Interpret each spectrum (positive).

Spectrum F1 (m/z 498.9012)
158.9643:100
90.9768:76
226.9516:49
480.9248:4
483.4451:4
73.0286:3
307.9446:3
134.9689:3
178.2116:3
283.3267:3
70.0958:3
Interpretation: Likely salt cluster ion: C7H3O10F6Na6+. It comes off at 1410 s.

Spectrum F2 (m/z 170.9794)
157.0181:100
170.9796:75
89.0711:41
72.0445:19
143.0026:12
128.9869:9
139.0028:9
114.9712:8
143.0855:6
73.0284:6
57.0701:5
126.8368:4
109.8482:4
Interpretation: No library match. No confident formula. It comes off at 1417 s.

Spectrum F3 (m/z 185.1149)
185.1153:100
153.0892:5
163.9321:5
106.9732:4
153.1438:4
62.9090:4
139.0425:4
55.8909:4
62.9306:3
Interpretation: Ion formula probably C8H18NaO3+. This scan alone may not settle the call. It comes off at 1413 s.

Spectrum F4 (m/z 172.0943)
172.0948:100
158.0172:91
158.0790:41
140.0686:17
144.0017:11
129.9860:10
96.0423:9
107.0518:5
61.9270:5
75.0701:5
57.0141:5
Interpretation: Likely magnesium adduct ion: MgC7H16O3+. It comes off at 1417 s.

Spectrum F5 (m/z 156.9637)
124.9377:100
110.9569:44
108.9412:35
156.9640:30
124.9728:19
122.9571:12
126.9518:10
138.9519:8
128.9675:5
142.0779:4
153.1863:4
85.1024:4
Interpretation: Likely inorganic or metal-containing ion. It comes off at 1421 s.

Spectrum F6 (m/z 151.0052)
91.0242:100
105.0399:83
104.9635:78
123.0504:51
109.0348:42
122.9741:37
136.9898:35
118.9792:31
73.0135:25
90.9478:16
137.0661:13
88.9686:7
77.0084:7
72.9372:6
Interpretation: Likely iron adduct ion: FeC3H11O3+. This scan alone may not settle the call. It comes off at 1414 s.

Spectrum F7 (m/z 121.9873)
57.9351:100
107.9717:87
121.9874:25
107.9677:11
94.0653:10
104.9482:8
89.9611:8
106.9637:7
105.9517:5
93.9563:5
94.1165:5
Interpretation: Likely inorganic or metal-containing ion. It comes off at 1418 s.

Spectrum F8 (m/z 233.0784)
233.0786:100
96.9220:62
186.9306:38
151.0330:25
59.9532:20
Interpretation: Ion formula probably C11H14NaO4+. It comes off at 1419 s.

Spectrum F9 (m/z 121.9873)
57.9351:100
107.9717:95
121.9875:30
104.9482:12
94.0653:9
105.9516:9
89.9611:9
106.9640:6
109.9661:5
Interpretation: Likely inorganic or metal-containing ion. It comes off at 1408 s.

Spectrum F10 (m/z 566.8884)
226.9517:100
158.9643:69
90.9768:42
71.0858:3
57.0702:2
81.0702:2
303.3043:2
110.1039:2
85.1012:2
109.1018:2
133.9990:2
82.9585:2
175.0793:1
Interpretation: Likely inorganic or metal-containing ion. It comes off at 1412 s.

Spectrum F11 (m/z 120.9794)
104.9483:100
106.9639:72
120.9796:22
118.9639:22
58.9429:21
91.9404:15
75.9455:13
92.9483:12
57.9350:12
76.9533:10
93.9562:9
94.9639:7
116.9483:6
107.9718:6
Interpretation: Likely inorganic or metal-containing ion. It comes off at 1409 s.

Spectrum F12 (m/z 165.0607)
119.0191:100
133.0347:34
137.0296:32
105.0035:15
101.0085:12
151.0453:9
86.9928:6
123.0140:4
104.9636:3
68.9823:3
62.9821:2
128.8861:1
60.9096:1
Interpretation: Likely magnesium adduct ion: MgC4H13O5+. It comes off at 1409 s.

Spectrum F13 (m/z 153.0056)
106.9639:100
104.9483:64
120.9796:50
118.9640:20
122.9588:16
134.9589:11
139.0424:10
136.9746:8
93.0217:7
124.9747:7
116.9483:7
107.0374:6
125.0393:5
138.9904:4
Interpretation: Likely inorganic or metal-containing ion. It comes off at 1411 s.

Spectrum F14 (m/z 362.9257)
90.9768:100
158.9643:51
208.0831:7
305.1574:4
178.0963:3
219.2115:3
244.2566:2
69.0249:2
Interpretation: Likely salt cluster ion: C5H5O10Na6+. This scan alone may not settle the call. It comes off at 1414 s.

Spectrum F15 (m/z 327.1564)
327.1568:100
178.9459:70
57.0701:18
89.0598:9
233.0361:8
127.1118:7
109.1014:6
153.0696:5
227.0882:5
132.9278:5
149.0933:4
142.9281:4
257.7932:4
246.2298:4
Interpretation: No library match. No confident formula. Fragments with one fitting formula: 109.1014 C8H13+, 89.0598 C4H9O2+, 57.0701 C4H9+. It comes off at 1407 s.

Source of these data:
Mass spectrometer: Q Exactive HF
Sample: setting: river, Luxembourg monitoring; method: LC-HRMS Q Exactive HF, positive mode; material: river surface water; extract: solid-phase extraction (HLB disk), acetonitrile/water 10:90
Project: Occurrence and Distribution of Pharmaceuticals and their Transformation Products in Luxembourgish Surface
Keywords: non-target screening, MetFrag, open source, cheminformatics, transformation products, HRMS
